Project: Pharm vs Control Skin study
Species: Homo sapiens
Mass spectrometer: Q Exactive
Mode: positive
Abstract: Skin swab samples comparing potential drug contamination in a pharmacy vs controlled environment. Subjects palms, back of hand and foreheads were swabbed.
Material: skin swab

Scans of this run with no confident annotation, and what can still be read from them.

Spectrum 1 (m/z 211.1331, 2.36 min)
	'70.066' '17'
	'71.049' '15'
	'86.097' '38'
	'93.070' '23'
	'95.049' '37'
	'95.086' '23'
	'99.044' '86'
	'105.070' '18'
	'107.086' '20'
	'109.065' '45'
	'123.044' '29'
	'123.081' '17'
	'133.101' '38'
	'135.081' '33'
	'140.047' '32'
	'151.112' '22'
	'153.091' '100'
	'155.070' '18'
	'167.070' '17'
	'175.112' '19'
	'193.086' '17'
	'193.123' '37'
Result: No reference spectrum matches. No confident formula. Precursor loses H2O to 193.123, 2 H2O to 175.112, C4H8 to 155.070, C2H4O2 to 151.112. Low-mass fragments fit 167.070 C9H11O3+, 155.070 C8H11O3+, 153.091 C9H13O2+, 151.112 C10H15O+, 135.081 C9H11O+, 133.101 C10H13+, 123.081 C8H11O+, 123.044 C7H7O2+, 109.065 C7H9O+, 107.086 C8H11+, 105.070 C8H9+, 99.044 C5H7O2+, 95.086 C7H11+, 95.049 C6H7O+, 93.070 C7H9+, 86.097 C5H12N+, 71.049 C4H7O+. Often a marker: 86.097 (leucine or isoleucine immonium); isomers are possible.

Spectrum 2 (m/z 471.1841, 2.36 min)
	'99.002' '4'
	'101.956' '3'
	'112.013' '4'
	'113.021' '6' (C3H6NaO3+)
	'157.048' '5' (C5H10NaO4+)
	'185.042' '10' (C6H10NaO5+)
	'203.052' '4' (C6H12NaO6+)
	'219.063' '5' (C10H12NaO4+)
	'234.086' '41' (C11H15NaO4+•)
	'259.078' '12' (C9H16NaO7+)
	'300.312' '5'
	'353.728' '4'
	'465.533' '4'
	'471.184' '100' (C20H32NaO11+ (precursor))
Result: Best ion formula, uncertain: C20H32NaO11+. Confidence 0.70.

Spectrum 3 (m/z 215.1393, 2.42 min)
	'55.055' '4' (C4H7+ (C6H12N2O3 lost))
	'56.050' '4' (C3H6N+ (C7H13NO3 lost))
	'57.034' '4' (C3H5O+ (C7H14N2O2 lost))
	'61.040' '37'
	'67.055' '10' (C5H7+ (C5H12N2O3 lost))
	'69.070' '4' (C5H9+ (C5H10N2O3 lost))
	'70.029' '5' (C3H4NO+ (C7H15NO2 lost))
	'71.013' '13' (C3H3O2+ (C7H16N2O lost))
	'71.050' '4' (C4H7O+ (C6H12N2O2 lost))
	'83.086' '4' (C6H11+ (C4H8N2O3 lost))
	'85.040' '14' (C3H5N2O+ (C7H14O2 lost))
	'93.070' '5' (C7H9+ (C3H10N2O3 lost))
	'95.086' '73' (C7H11+ (C3H8N2O3 lost))
	'99.044' '6' (C5H7O2+ (C5H12N2O lost))
	'109.101' '11' (C8H13+ (C2H6N2O3 lost))
	'123.080' '4' (C8H11O+ (C2H8N2O2 lost))
	'126.128' '5' (C8H16N+ (C2H3NO3 lost))
	'137.097' '6' (C9H13O+ (CH6N2O2 lost))
	'154.123' '26' (C9H16NO+ (CH3NO2 lost))
	'155.107' '85' (C9H15O2+ (CH4N2O lost))
	'173.060' '4'
	'215.140' '100' (C10H19N2O3+ (precursor))
Result: [M+H]+ of C10H18N2O3; best candidate, uncertain: Dethiobiotin, CC1NC(=O)NC1CCCCCC(=O)O. Confidence 0.59.
Candidates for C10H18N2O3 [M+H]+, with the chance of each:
- 0.59 Dethiobiotin, CC1NC(=O)NC1CCCCCC(=O)O
- 0.41 none of these

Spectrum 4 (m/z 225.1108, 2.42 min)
	'71.050' '11' (C4H7O+ (C6H11NaO3 lost))
	'95.049' '13' (C6H7O+ (C4H11NaO3 lost))
	'99.044' '32' (C5H7O2+ (C5H11NaO2 lost))
	'105.070' '10' (C8H9+ (C2H9NaO4 lost))
	'107.086' '16' (C8H11+ (C2H7NaO4 lost))
	'109.065' '13' (C7H9O+ (C3H9NaO3 lost))
	'119.086' '24' (C9H11+ (CH7NaO4 lost))
	'121.101' '19' (C9H13+ (CH5NaO4 lost))
	'123.081' '34' (C8H11O+ (C2H7NaO3 lost))
	'125.096' '13' (C8H13O+ (C2H5NaO3 lost))
	'133.101' '10' (C10H13+ (H5NaO4 lost))
	'139.075' '11' (C8H11O2+ (C2H7NaO2 lost))
	'147.081' '14' (C10H11O+ (H7NaO3 lost))
	'149.096' '26' (C10H13O+ (H5NaO3 lost))
	'161.096' '25'
	'161.133' '17'
	'165.127' '11'
	'179.107' '15'
	'189.091' '13'
	'207.102' '16'
	'207.138' '25'
	'225.110' '100' (C10H18NaO4+ (precursor))
Result: Best ion formula, uncertain: C10H18NaO4+. The call may need more than this one scan. Confidence 0.56.

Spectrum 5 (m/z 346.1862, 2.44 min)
	'55.055' '3'
	'85.029' '18' (C4H5O2+)
	'97.029' '4'
	'107.049' '100' (C7H7O+)
	'127.039' '5' (C6H7O3+)
	'145.050' '5' (C6H9O4+)
	'149.096' '39' (C10H13O+ (C6H15NO6 lost))
	'173.060' '5' (C11H9O2+ (C5H19NO5 lost))
	'215.107' '4'
	'233.081' '2'
Result: Likely Rhododendrin, CC(CCc1ccc(O)cc1)OC1OC(CO)C(O)C(O)C1O or a close isomer (C16H24O7, [M+NH4]+). Likely class: Fatty Acyls. Confidence 0.70.
Candidates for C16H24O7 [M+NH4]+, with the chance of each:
- 0.70 Rhododendrin, CC(CCc1ccc(O)cc1)OC1OC(CO)C(O)C(O)C1O
- 0.06 CC(O)CCc1ccc(OC2OC(CO)C(O)C(O)C2O)cc1
- 0.24 none of these

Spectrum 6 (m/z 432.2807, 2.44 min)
	'87.044' '6' (C4H7O2+)
	'89.060' '100' (C4H9O2+ from *CCOCCO)
	'133.086' '59' (C6H13O3+ from *CCOCCOCCO)
	'177.112' '12' (C8H17O4+ from *CCOCCOCCOCCO)
	'221.138' '3'
	'415.254' '9' (C18H39O10+ (NH3 lost))
Result: [M+NH4]+ of C18H38O10, probably Nonaethylene glycol, OCCOCCOCCOCCOCCOCCOCCOCCOCCO. Likely class: Organooxygen compounds. Confidence 0.88.
Candidates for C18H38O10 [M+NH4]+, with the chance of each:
- 0.88 Nonaethylene glycol, OCCOCCOCCOCCOCCOCCOCCOCCOCCO
- 0.12 none of these

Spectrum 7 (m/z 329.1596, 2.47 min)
	'85.029' '8' (C4H5O2+)
	'95.049' '3'
	'107.049' '94' (C7H7O+)
	'131.050' '5' (C9H7O+ (C7H18O6 lost))
	'149.061' '5' (C9H9O2+ (C7H16O5 lost))
	'149.096' '24' (C10H13O+ (C6H12O6 lost))
	'151.040' '4' (C8H7O3+ (C8H18O4 lost))
	'157.065' '4'
	'162.067' '3'
	'167.034' '3'
	'173.060' '17' (C11H9O2+ (C5H16O5 lost))
	'185.096' '3'
	'197.097' '5' (C14H13O+ (C2H12O6 lost))
	'211.077' '4' (C14H11O2+ (C2H14O5 lost))
	'215.071' '3'
	'215.108' '4'
	'233.083' '5'
	'241.086' '3'
	'269.137' '100'
	'293.119' '6'
	'297.077' '4'
	'311.129' '6'
Result: Composition C16H25O7+; not identified further. Confidence 1.00.

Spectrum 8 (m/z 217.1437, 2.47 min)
	'55.018' '10' (C3H3O+ (C8H18O3 lost))
	'55.055' '72' (C4H7+ (C7H14O4 lost))
	'57.034' '30' (C3H5O+ (C8H16O3 lost))
	'67.055' '24' (C5H7+ (C6H14O4 lost))
	'69.034' '13' (C4H5O+ (C7H16O3 lost))
	'69.070' '19' (C5H9+ (C6H12O4 lost))
	'79.055' '45' (C6H7+ (C5H14O4 lost))
	'81.070' '24' (C6H9+ (C5H12O4 lost))
	'83.050' '12' (C5H7O+ (C6H14O3 lost))
	'83.086' '34' (C6H11+ (C5H10O4 lost))
	'93.070' '11' (C7H9+ (C4H12O4 lost))
	'95.086' '9' (C7H11+ (C4H10O4 lost))
	'97.101' '100' (C7H13+ (C4H8O4 lost))
	'101.035' '9'
	'107.086' '46' (C8H11+ (C3H10O4 lost))
	'125.096' '91' (C8H13O+ (C3H8O3 lost))
	'139.076' '8' (C8H11O2+ (C3H10O2 lost))
	'143.107' '9' (C8H15O2+ (C3H6O2 lost))
	'153.091' '54' (C9H13O2+ (C2H8O2 lost))
	'157.065' '27'
	'181.087' '7'
	'217.144' '97' (C11H21O4+ (precursor))
Result: Tentatively the lipid MG 8:1 (C11H20O4, [M+H]+). Confidence 0.56.
